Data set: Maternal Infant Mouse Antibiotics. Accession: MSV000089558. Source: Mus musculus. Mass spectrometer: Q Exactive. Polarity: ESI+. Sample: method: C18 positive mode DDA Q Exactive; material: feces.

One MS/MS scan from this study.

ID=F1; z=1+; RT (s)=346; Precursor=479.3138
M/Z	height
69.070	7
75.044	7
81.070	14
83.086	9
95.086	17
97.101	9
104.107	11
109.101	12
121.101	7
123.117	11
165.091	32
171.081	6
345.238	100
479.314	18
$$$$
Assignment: Ion formula C29H44NaO4+; adduct and structure open. Another ion of the same compound would help confirm this.
